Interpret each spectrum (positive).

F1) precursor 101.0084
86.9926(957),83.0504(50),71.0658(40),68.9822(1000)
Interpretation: Reads as magnesium adduct ion (MgC2H5O3+). A better scan would help confirm this. tR 0.5 min.

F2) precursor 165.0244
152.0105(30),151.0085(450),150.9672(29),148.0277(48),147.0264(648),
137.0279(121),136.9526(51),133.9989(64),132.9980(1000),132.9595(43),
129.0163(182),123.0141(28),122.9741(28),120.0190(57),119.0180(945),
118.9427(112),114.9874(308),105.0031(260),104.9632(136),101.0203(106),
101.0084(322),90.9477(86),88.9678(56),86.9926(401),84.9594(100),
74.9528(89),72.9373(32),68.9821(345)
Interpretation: Mass differences fit CH4O to 132.9980, CH2O2 to 119.0180, C2H4O2 to 105.0031, CH2O2 + H2O to 101.0084. tR 0.5 min.

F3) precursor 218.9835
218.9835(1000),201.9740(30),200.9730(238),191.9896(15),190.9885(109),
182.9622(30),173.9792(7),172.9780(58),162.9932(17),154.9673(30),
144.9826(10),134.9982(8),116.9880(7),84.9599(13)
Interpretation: Tentative composition C7H4N2NaO3S+. This spectrum alone may not be enough to confirm it. tR 0.5 min.
Fragment ions: 162.9932 C5H4N2NaOS+ loss of C2O2; 190.9885 C6H4N2NaO2S+ loss of CO; 218.9835 precursor

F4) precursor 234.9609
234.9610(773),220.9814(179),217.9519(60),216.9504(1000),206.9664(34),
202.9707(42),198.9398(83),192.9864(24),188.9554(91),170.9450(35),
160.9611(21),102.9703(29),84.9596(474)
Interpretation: Likely inorganic or metal-containing ion. tR 0.5 min.

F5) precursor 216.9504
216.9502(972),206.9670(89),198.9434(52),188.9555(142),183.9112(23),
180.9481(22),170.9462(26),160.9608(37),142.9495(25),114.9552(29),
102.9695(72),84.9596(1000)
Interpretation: Likely inorganic or metal-containing ion. tR 0.5 min.

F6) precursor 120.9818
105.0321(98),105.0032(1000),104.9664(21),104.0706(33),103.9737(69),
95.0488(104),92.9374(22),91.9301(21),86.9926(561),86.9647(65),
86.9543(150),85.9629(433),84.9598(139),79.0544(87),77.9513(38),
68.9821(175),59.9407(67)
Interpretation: Likely inorganic or metal-containing ion. tR 0.5 min.

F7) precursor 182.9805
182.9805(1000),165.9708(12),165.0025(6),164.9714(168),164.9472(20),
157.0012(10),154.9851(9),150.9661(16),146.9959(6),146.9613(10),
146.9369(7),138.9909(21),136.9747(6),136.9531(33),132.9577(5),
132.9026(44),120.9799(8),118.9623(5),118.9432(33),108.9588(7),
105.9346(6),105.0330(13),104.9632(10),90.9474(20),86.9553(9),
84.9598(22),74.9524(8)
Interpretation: Likely inorganic or metal-containing ion. tR 0.5 min.

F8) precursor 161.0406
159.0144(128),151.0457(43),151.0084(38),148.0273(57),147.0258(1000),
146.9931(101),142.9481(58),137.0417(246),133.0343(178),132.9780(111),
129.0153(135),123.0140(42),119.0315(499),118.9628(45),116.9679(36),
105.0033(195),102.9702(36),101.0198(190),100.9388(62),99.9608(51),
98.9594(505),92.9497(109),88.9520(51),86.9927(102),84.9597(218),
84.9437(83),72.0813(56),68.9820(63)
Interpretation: Mass differences fit CH4O to 129.0153, C2H4O2 to 101.0198. tR 0.5 min.

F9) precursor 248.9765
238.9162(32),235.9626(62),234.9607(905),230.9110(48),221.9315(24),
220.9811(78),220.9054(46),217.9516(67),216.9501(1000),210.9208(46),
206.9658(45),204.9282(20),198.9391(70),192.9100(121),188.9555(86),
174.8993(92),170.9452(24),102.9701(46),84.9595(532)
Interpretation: Likely inorganic or metal-containing ion. tR 0.5 min.

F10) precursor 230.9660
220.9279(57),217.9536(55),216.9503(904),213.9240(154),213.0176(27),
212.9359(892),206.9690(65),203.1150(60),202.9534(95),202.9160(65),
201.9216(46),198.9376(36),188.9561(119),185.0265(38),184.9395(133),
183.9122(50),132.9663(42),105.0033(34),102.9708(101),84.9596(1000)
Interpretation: Likely inorganic or metal-containing ion. tR 0.5 min.

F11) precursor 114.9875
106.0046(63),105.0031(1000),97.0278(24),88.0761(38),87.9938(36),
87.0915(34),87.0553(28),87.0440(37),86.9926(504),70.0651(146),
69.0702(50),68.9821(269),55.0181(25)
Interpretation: Reads as magnesium adduct ion (MgC2H3O4+). tR 0.5 min.

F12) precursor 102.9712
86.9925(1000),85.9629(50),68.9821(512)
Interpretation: Likely inorganic or metal-containing ion. A better scan would help confirm this. tR 0.5 min.

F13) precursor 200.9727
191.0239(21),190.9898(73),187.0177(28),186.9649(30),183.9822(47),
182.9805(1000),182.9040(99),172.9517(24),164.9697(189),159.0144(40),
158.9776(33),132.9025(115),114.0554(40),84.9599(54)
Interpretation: Likely inorganic or metal-containing ion. tR 0.5 min.

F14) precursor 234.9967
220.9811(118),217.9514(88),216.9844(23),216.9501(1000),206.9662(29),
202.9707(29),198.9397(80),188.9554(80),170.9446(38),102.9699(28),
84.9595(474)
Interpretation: Likely inorganic or metal-containing ion. tR 0.5 min.

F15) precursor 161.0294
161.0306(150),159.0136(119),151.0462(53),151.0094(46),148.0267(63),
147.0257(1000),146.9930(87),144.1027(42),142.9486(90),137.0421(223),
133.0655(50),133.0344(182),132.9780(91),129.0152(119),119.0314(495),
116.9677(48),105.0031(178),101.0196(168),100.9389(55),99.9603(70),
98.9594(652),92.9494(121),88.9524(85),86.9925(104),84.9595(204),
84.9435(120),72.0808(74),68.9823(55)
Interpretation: Mass differences fit CO to 133.0344. tR 0.5 min.

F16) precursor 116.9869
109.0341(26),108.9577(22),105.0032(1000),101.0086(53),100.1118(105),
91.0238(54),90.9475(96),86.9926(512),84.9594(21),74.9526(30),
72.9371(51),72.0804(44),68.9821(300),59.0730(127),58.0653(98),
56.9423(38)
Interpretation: Unknown. tR 0.5 min.

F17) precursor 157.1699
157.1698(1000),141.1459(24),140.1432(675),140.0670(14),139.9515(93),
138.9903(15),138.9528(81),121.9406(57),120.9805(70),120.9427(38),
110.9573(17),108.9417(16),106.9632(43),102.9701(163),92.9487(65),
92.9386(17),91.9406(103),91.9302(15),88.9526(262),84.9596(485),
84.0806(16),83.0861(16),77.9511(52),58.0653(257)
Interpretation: Tentatively 4-Amino-2,2,6,6-tetramethylpyridine, CC1(C)CC(N)CC(C)(C)N1 (C9H20N2, [M+H]+). tR 0.5 min.

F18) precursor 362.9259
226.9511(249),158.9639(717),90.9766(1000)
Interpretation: Likely inorganic or metal-containing ion. tR 0.5 min.

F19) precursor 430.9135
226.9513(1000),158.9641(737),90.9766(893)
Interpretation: Likely inorganic or metal-containing ion. tR 0.5 min.

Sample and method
Organism or sample type: Mus musculus
MS platform: Q Exactive HF
Study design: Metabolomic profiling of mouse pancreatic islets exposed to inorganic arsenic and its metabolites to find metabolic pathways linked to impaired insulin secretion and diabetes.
Material: pancreatic islets
Project: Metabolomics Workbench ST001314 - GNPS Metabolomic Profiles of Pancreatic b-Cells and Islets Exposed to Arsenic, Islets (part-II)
